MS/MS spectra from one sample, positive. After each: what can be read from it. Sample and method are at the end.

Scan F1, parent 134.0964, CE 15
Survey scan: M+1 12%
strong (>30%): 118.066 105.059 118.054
Ion formula C9H12N+; adduct and structure open. May be an in-source fragment. Estimated probability 0.97. Retention 3.4 min.
Fragment ions: 118.066: C8H8N+ (CH4 lost)

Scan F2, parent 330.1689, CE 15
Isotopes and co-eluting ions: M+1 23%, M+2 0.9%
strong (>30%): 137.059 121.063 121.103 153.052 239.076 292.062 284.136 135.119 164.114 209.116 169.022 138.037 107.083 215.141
Ion formula probably C19H24NO4+. A better scan would help confirm this. Much of the strong signal is not assigned to this ion. Retention 3.5 min.

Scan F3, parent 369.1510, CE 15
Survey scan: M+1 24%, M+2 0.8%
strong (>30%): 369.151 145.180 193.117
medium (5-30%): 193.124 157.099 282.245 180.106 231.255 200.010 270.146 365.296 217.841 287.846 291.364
Ion formula probably C16H26NaO8+. A better scan would help confirm this. Much of the strong signal is not assigned to this ion. Retention 3.5 min.

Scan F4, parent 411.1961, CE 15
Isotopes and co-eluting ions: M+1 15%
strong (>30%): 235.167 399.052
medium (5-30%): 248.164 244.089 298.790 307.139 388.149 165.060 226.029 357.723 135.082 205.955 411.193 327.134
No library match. No formula scored well. Retention 3.5 min.

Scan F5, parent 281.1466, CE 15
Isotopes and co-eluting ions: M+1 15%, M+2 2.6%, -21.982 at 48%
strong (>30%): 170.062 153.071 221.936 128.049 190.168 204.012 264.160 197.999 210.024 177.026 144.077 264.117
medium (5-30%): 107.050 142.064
Ion formula probably C12H22N2NaO4+. This ion alone may not settle the call. Much of the strong signal is not assigned to this ion. Retention 3.6 min.

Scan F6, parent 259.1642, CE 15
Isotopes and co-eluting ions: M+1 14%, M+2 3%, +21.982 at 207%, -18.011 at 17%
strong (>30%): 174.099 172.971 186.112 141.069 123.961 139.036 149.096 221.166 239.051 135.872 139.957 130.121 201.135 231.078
Ion formula probably C12H23N2O4+. A better scan would help confirm this. Much of the strong signal is not assigned to this ion. Retention 3.6 min.

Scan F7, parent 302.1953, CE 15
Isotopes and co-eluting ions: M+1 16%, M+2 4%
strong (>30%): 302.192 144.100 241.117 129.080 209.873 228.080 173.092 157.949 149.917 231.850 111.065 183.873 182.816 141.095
Ion formula probably C15H28NO5+. This ion alone may not settle the call. Much of the strong signal is not assigned to this ion. Retention 3.7 min.

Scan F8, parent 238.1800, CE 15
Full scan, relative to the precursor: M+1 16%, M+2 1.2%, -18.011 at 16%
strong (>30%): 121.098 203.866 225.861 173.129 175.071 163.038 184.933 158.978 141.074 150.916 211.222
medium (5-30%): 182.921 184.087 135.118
Ion formula probably C14H24NO2+. A better scan would help confirm this. Much of the strong signal is not assigned to this ion. Retention 3.7 min.

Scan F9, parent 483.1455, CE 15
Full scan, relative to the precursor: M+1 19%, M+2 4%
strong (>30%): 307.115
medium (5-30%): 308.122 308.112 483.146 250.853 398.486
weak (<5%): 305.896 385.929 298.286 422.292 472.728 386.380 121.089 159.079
Ion formula probably C20H28NaO12+. A better scan would help confirm this. Estimated probability 0.75. Retention 3.7 min.
Fragment ions: 483.146: precursor; 307.115: C14H20NaO6+

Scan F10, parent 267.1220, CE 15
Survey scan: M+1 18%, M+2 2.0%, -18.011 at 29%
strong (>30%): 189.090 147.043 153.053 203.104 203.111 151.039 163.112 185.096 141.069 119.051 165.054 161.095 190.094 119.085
Ion formula C14H19O5+; adduct and structure open. Retention 3.7 min.

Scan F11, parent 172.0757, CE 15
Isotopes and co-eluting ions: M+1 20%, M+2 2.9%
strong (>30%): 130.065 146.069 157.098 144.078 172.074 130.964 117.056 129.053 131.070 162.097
Ion formula C11H10NO+; adduct and structure open. A better scan would help confirm this. Much of the strong signal is not assigned to this ion. Retention 3.7 min.

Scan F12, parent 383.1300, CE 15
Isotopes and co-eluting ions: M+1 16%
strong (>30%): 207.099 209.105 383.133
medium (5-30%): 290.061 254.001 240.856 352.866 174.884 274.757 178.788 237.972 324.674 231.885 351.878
Ion formula probably C16H24NaO9+. A better scan would help confirm this. Much of the strong signal is not assigned to this ion. Retention 3.8 min.

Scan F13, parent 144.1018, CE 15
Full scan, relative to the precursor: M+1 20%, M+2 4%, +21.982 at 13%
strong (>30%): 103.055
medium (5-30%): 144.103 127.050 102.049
Ion formula probably C7H14NO2+. Much of the strong signal is not assigned to this ion. Retention 3.8 min.

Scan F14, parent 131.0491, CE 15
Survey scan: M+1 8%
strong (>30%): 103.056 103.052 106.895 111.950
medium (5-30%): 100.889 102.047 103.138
Ion formula C9H7O+; adduct and structure open. A better scan would help confirm this. Retention 3.8 min.

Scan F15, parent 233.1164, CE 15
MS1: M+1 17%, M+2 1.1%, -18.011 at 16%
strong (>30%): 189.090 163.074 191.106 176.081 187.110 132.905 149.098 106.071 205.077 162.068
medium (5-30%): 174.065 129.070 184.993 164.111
Ion formula C14H17O3+; adduct and structure open. Much of the strong signal is not assigned to this ion. Retention 3.9 min.

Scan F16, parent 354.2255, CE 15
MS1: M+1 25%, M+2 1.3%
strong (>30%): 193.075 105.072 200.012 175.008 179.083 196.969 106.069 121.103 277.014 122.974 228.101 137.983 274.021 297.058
Ion formula probably C19H32NO5+. A better scan would help confirm this. Much of the strong signal is not assigned to this ion. Retention 3.9 min.

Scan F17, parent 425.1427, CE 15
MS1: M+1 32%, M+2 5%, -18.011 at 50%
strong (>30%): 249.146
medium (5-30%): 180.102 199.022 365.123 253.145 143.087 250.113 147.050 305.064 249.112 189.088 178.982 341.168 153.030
Ion formula probably C20H25O10+. A better scan would help confirm this. Retention 4.0 min.

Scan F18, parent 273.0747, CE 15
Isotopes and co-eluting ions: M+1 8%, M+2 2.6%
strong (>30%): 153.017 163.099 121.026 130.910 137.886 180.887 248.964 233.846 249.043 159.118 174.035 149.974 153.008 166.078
Ion formula probably C15H13O5+. A better scan would help confirm this. Much of the strong signal is not assigned to this ion. Retention 4.0 min.

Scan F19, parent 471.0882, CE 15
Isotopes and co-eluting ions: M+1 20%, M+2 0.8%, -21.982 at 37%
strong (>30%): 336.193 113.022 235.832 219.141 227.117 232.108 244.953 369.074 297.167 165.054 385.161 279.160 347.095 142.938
Ion formula C21H20NaO11+; adduct and structure open. This ion alone may not settle the call. Much of the strong signal is not assigned to this ion. Retention 4.0 min.

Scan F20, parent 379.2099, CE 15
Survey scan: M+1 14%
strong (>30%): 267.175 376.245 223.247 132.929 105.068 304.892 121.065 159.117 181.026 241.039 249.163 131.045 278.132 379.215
Ion formula probably C21H31O6+. A better scan would help confirm this. Much of the strong signal is not assigned to this ion. Retention 4.0 min.

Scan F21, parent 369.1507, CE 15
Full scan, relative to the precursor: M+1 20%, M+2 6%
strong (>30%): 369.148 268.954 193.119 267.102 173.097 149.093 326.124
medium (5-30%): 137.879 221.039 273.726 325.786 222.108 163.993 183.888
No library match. No formula scored well. Neutral losses: C6H8O6 to 193.119. Retention 4.1 min.

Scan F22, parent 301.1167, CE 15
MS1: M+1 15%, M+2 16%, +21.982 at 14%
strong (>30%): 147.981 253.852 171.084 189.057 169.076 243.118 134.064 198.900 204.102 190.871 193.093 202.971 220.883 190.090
Ion formula probably C16H17N2O4+. A better scan would help confirm this. Much of the strong signal is not assigned to this ion. Retention 4.1 min.

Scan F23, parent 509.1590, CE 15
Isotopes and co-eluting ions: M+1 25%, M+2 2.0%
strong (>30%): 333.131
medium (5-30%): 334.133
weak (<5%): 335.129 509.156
Ion formula probably C22H30NaO12+. Estimated probability 0.85. Retention 4.1 min.
Fragment ions: 333.131: C16H22NaO6+

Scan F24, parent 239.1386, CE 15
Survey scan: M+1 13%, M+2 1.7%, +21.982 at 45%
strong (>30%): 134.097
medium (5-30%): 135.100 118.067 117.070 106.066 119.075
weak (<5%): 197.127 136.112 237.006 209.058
Ion C12H19N2O3+, likely [M+H]+ of C12H18N2O3; structure open. A better scan would help confirm this. Estimated probability 0.77. Retention 4.2 min.
Fragment ions: 134.097: C9H12N+; 117.070: C9H9+; 106.066: C7H8N+

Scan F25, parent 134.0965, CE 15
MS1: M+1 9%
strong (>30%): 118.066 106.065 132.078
Ion C9H12N+, likely [M+H]+ of C9H11N; structure open. Estimated probability 0.74. Retention 4.2 min.
Candidates for C9H11N [M+H]+, with the chance of each: 1,2,3,4-Tetrahydroquinoline, c1ccc2c(c1)CCCN2 (0.16); 2-Methylindoline, CC1Cc2ccccc2N1 (0.10); 7-methyl-6,7-dihydro-5H-cyclopenta[c]pyridine, CC1CCc2ccncc21 (0.03); something else (0.71)
Fragment ions: 118.066: C8H8N+ (CH4 lost); 106.065: C7H8N+ (C2H4 lost)

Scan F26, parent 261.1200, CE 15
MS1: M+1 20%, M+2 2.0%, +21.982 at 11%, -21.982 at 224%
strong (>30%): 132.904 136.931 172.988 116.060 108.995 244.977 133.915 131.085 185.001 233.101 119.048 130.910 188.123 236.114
Ion formula probably C12H18N2NaO3+. This ion alone may not settle the call. Much of the strong signal is not assigned to this ion. Retention 4.2 min.

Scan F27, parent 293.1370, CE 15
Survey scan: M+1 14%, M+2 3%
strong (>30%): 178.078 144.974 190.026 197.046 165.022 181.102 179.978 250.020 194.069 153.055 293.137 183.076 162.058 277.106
Ion formula probably C16H21O5+. A better scan would help confirm this. Retention 4.2 min.

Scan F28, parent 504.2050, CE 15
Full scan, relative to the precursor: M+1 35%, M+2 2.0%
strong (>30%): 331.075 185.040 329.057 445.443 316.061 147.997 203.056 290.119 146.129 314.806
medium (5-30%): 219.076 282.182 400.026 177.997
Ion formula C22H34NO12+; adduct and structure open. A better scan would help confirm this. Estimated probability 0.95. Retention 4.2 min.
Fragment ions: 203.056: C8H11O6+; 177.997: C4H4NO7+

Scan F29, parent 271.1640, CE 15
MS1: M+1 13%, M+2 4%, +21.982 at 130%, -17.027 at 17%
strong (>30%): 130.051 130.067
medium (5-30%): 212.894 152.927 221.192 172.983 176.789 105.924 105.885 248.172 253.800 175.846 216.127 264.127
Ion formula probably C13H23N2O4+. A better scan would help confirm this. Much of the strong signal is not assigned to this ion. Retention 4.3 min.

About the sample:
Acquired on: Waters SYNAPT G2-S
